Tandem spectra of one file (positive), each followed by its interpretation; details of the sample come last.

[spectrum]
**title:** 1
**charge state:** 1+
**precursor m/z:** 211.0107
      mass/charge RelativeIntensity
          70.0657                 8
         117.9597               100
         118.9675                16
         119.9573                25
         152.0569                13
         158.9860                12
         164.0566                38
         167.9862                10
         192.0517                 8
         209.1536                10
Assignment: Likely inorganic or metal-containing ion. RT = 5.7 min

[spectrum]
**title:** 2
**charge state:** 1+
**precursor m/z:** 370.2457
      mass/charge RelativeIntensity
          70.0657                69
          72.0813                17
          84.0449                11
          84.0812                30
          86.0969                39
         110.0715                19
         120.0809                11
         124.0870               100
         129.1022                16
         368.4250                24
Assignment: Small ions: 129.1022 C6H13N2O+, 124.0870 C6H10N3+, 120.0809 C8H10N+, 110.0715 C5H8N3+, 86.0969 C5H12N+, 84.0812 C5H10N+, 84.0449 C4H6NO+, 72.0813 C4H10N+, 70.0657 C4H8N+. RT = 5.7 min

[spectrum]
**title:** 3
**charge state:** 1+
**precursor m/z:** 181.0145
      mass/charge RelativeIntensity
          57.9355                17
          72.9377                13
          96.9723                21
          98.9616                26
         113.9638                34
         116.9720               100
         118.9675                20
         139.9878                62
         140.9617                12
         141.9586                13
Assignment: Likely inorganic or metal-containing ion. RT = 5.7 min

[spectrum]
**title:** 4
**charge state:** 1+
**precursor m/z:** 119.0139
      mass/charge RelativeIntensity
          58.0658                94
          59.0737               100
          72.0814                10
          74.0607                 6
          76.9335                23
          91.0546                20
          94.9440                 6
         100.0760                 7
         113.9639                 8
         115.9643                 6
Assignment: Unknown. RT = 5.7 min

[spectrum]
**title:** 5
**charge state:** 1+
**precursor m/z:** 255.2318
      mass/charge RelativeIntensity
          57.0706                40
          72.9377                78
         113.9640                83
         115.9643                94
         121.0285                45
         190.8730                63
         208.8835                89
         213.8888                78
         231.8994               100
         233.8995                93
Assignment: Small ions: 57.0706 C4H9+. RT = 5.7 min

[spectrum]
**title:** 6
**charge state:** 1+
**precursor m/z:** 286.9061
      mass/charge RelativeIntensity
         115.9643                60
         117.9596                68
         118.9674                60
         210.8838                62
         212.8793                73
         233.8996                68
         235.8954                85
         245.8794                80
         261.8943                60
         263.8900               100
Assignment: Likely inorganic or metal-containing ion. RT = 5.7 min

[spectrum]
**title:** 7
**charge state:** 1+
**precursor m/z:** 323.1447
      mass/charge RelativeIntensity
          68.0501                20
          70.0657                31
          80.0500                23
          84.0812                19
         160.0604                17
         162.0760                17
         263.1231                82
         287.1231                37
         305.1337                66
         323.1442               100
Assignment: Best ion formula, uncertain: C12H23N2O8+. The call may need more than this one scan. RT = 5.7 min.
Possible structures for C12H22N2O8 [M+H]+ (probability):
0.16 3-O-(N-acetyl-glucosaminyl)-threonine, CC(=O)NC1C(OC(C)C(N)C(=O)O)OC(CO)C(O)C1O
0.84 not listed
Fragment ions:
m/z 68.0501 C4H6N+
m/z 70.0657 C4H8N+
m/z 80.0500 C5H6N+
m/z 84.0812 C5H10N+
m/z 160.0604 C6H10NO4+
m/z 162.0760 C6H12NO4+
m/z 263.1231 C10H19N2O6+ (C2H4O2 lost)
m/z 287.1231 C12H19N2O6+ (2 H2O lost)
m/z 305.1337 C12H21N2O7+ (H2O lost)
m/z 323.1442 precursor

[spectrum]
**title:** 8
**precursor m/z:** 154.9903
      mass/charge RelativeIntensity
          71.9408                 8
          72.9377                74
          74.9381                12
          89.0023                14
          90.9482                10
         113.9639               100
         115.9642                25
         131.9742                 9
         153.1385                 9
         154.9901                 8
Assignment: Likely inorganic or metal-containing ion. RT = 5.7 min

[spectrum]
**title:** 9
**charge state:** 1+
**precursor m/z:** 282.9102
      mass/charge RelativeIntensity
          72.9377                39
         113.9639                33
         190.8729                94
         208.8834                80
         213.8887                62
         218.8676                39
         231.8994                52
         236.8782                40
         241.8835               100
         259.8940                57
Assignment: Likely inorganic or metal-containing ion. RT = 5.7 min

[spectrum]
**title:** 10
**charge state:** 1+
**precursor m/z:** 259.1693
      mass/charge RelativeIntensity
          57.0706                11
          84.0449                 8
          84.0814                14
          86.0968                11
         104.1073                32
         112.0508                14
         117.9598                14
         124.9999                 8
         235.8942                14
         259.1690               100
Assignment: Small ions: 86.0968 C5H12N+, 84.0814 C5H10N+, 57.0706 C4H9+. RT = 5.7 min

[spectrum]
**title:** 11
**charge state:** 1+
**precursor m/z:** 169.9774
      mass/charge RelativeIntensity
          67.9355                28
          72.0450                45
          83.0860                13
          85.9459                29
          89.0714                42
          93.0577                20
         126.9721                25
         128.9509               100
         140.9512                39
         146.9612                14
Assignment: Likely inorganic or metal-containing ion. RT = 5.7 min

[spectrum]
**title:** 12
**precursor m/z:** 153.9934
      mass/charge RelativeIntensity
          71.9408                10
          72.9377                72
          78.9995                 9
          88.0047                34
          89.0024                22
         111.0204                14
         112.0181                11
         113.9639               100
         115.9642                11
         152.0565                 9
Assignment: Likely inorganic or metal-containing ion. This scan alone may not settle the call. RT = 5.8 min

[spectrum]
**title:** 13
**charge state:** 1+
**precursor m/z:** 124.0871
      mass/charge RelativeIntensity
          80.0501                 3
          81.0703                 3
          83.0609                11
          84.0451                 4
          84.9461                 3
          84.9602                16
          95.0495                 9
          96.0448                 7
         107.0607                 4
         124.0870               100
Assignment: Composition C6H10N3+; not identified further. RT = 5.8 min

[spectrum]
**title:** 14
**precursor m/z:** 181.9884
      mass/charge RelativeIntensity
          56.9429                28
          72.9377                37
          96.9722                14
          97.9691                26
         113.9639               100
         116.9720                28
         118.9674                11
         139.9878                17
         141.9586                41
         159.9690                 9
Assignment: Likely inorganic or metal-containing ion. RT = 5.8 min

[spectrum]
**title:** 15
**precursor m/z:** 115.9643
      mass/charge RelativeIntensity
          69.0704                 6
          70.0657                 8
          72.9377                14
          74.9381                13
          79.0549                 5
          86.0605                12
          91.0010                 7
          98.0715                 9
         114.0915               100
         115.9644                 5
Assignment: Not annotated. RT = 5.8 min

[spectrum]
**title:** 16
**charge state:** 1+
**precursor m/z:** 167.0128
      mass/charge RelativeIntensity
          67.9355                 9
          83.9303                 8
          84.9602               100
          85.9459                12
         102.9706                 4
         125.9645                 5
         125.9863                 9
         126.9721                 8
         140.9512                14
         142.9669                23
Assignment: Likely inorganic or metal-containing ion. RT = 5.8 min

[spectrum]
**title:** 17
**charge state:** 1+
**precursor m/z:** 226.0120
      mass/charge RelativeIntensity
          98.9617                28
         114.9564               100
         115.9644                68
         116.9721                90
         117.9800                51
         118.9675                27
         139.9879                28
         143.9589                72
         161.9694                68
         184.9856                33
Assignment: Likely inorganic or metal-containing ion. RT = 5.8 min

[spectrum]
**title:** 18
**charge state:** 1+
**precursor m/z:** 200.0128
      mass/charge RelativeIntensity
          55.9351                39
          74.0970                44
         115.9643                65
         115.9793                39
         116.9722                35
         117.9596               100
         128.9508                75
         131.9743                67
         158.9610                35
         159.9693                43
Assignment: Likely inorganic or metal-containing ion. RT = 5.8 min

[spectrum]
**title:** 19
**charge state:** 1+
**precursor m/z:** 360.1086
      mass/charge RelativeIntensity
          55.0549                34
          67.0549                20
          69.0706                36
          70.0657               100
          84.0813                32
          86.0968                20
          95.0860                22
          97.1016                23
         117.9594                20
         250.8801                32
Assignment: Formula candidates: C18H18NO7+ 0.11. Small ions: 97.1016 C7H13+, 95.0860 C7H11+, 86.0968 C5H12N+, 84.0813 C5H10N+, 70.0657 C4H8N+, 69.0706 C5H9+, 67.0549 C5H7+, 55.0549 C4H7+. RT = 5.8 min

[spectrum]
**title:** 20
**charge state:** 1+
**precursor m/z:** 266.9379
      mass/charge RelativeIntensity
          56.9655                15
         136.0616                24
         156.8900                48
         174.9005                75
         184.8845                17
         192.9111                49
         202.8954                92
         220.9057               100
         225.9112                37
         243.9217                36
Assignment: Likely inorganic or metal-containing ion. RT = 5.8 min

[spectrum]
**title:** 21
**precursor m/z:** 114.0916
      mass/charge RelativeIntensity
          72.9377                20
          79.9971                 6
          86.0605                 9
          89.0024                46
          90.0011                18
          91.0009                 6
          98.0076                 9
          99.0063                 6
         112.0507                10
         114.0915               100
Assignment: Best ion formula, uncertain: C6H12NO+. This scan alone may not settle the call. RT = 5.8 min

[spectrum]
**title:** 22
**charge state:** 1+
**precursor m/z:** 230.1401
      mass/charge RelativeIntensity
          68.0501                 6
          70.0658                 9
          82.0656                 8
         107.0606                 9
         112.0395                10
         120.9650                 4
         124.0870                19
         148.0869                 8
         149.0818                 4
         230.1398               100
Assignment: Best ion formula, uncertain: C12H16N5+. Class: Diazines. This scan alone may not settle the call. RT = 5.8 min.
Fragment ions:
m/z 68.0501 C4H6N+
m/z 70.0658 C4H8N+
m/z 82.0656 C5H8N+
m/z 107.0606 C6H7N2+
m/z 124.0870 C6H10N3+
m/z 148.0869 C8H10N3+ (C4H6N2 lost)
m/z 149.0818 C7H9N4+ (C5H7N lost)
m/z 230.1398 precursor

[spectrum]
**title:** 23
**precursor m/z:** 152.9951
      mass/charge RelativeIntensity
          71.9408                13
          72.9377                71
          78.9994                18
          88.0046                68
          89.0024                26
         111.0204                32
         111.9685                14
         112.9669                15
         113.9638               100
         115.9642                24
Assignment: Likely inorganic or metal-containing ion. This scan alone may not settle the call. RT = 5.8 min

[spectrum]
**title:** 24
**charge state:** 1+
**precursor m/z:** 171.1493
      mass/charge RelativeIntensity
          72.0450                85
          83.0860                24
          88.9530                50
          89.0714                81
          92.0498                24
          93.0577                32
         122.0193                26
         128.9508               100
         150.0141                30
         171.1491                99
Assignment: Best ion formula, uncertain: C9H19N2O+. RT = 5.8 min

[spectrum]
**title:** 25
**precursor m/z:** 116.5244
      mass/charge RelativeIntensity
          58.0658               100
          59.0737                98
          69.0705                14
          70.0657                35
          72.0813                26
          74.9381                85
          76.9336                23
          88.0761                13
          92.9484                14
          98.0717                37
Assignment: Not annotated. RT = 5.8 min

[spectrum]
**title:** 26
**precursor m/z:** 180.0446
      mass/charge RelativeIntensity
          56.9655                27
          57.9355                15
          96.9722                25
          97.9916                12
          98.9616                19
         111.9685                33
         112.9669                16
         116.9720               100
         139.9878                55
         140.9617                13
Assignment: Likely inorganic or metal-containing ion. This scan alone may not settle the call. RT = 5.8 min

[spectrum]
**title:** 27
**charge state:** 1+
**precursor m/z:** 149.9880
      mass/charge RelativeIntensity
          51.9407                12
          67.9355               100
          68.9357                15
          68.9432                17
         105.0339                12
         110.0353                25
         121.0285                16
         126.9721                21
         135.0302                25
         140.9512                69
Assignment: Likely inorganic or metal-containing ion. This scan alone may not settle the call. RT = 5.8 min

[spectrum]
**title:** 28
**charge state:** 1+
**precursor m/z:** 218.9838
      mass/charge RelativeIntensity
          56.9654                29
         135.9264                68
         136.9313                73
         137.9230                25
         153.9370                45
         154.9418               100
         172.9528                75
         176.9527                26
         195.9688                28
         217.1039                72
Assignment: Likely inorganic or metal-containing ion. This scan alone may not settle the call. RT = 5.9 min

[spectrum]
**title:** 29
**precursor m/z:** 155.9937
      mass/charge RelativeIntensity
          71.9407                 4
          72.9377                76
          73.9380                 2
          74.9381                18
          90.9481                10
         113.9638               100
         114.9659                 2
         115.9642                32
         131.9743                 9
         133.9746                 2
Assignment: Likely inorganic or metal-containing ion. RT = 5.9 min

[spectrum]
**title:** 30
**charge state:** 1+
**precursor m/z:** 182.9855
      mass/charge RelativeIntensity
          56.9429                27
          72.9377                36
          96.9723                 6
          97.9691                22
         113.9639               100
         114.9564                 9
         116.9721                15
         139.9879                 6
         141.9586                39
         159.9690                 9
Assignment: Likely inorganic or metal-containing ion. RT = 5.9 min

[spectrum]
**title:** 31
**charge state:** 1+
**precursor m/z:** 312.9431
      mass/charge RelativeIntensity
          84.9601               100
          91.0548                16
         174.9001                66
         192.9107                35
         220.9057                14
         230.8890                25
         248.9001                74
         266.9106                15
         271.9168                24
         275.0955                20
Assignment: Likely inorganic or metal-containing ion. RT = 5.9 min

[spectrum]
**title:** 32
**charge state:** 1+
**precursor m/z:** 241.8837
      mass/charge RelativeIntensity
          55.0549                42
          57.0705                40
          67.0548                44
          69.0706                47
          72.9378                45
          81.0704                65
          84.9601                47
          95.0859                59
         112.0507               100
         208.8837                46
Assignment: Not annotated. RT = 5.9 min

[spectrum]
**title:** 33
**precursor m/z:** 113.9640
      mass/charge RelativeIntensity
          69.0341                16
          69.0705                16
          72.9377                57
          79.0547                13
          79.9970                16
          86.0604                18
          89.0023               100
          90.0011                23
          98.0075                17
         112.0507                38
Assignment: No confident match or formula. RT = 5.9 min

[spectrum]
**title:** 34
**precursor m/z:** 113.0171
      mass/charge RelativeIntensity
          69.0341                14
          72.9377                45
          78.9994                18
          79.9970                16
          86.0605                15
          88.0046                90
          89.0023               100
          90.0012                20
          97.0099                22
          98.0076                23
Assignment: Not annotated. RT = 5.9 min

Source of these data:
Acquired on: Q Exactive
Study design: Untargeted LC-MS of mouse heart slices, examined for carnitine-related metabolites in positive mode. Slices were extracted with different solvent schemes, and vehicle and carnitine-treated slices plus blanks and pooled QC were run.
Method: C8 column, positive mode, Q Exactive
Run type: blank
Dataset: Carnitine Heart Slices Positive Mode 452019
